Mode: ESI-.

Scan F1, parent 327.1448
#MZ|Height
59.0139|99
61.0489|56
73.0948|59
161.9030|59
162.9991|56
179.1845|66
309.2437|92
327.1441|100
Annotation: Composition C16H23O7-; not identified further. A better scan would help confirm this. The spectrum may be mixed. It comes off at 14.9 min. Energy setting: 30.

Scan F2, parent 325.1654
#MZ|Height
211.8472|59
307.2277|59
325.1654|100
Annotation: Tentative composition C17H25O6-. Another ion of the same compound would help confirm this. The spectrum may be mixed. It comes off at 14.9 min. Energy setting: 30.

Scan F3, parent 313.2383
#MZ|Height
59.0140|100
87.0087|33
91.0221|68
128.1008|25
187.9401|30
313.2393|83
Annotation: Tentative composition C18H33O4-. The spectrum may be mixed. It comes off at 14.9 min. Energy setting: 30.
Peaks:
- 313.2393: C18H33O4- precursor
- 87.0087: C3H3O3-
- 59.0140: C2H3O2-

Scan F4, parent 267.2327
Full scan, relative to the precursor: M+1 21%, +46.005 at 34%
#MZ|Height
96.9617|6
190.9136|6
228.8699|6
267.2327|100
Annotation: Composition C17H31O2-; not identified further. A better scan would help confirm this. It comes off at 14.9 min. Energy setting: 30.

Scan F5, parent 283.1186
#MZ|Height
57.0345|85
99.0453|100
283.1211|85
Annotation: Tentative composition C14H19O6-. The spectrum may be mixed. It comes off at 14.9 min. Energy setting: 30.
Peaks:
- 283.1211: C14H19O6- precursor
- 99.0453: C5H7O2- (C9H12O4 lost)
- 57.0345: C3H5O-

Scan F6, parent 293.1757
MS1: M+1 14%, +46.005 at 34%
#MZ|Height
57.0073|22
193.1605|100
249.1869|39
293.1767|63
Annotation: C17H25O4-; most likely C17H26O4 as [M-H]-. No structure assigned. It comes off at 14.9 min. Energy setting: 30.
Peaks:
- 293.1767: C17H25O4- precursor
- 249.1869: C16H25O2- (CO2 lost)
- 193.1605: C13H21O- (C4H4O3 lost)
Structure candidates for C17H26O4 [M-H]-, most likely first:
- CC(C(=O)O)C(=O)OC1(C(C)C)C2CC3CC(C2)CC1C3 (9%)
- CC(C(=O)O)C(=O)OC1(C(C)C)CC2CC1C1CCCC21 (5%)
- other (86%)

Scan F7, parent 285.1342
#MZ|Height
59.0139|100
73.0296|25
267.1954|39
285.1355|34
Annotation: Composition C14H21O6-; not identified further. A better scan would help confirm this. The spectrum may be mixed. It comes off at 14.9 min. Energy setting: 30.
Peaks:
- 285.1355: C14H21O6- precursor
- 73.0296: C3H5O2-
- 59.0139: C2H3O2-

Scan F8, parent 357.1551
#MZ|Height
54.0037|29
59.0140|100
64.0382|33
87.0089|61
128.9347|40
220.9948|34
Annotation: Composition C17H25O8-; not identified further. A better scan would help confirm this. The spectrum may be mixed. It comes off at 14.9 min. Energy setting: 30.
Peaks:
- 87.0089: C3H3O3-
- 59.0140: C2H3O2-

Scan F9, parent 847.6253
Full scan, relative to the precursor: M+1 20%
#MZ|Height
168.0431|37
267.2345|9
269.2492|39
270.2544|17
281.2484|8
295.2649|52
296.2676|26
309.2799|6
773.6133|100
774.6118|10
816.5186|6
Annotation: Composition C46H89NO10P-; not identified further. What was isolated is the M+1 isotope of that ion. It comes off at 14.9 min. Energy setting: 30.

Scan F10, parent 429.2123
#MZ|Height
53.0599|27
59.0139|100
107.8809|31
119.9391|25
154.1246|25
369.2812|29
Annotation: Composition C21H33O9-; not identified further. A better scan would help confirm this. The spectrum may be mixed. It comes off at 14.9 min. Energy setting: 30.

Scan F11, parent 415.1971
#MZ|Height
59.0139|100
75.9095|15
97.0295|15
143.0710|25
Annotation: Composition C20H31O9-; not identified further. A better scan would help confirm this. The spectrum may be mixed. It comes off at 14.9 min. Energy setting: 30.
Peaks:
- 143.0710: C7H11O3-
- 97.0295: C5H5O2-
- 59.0139: C2H3O2-

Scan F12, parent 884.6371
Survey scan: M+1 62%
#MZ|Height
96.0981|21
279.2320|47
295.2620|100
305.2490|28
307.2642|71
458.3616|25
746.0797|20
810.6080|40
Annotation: Tentative composition C49H91NO10P-. It comes off at 14.9 min. Energy setting: 30.

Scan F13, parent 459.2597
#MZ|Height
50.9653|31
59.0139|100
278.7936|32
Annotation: Tentative composition C23H39O9-. A better scan would help confirm this. The spectrum may be mixed. It comes off at 14.9 min. Energy setting: 30.
Peaks:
- 59.0139: C2H3O2-

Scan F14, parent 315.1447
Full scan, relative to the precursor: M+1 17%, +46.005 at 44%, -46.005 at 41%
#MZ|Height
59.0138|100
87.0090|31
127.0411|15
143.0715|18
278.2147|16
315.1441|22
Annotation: Tentative composition C15H23O7-. A better scan would help confirm this. It comes off at 14.9 min. Energy setting: 30.
Peaks:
- 315.1441: C15H23O7- precursor
- 143.0715: C7H11O3- (C8H12O4 lost)
- 87.0090: C3H3O3-
- 59.0138: C2H3O2-

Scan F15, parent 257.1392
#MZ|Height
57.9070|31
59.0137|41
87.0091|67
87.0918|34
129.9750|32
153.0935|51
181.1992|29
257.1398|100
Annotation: Tentative composition C13H21O5-. The spectrum may be mixed. It comes off at 14.9 min. Energy setting: 30.

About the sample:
Source: Caenorhabditis elegans
MS platform: Thermo Orbitrap ID-X Tribrid
Genotype: wild type
Method: negative mode lipidomics, C18
Material: whole worms (day 1 adults)
Time: day 1 adult
Medium: NGM plates with OP50, 51 mM NaCl
This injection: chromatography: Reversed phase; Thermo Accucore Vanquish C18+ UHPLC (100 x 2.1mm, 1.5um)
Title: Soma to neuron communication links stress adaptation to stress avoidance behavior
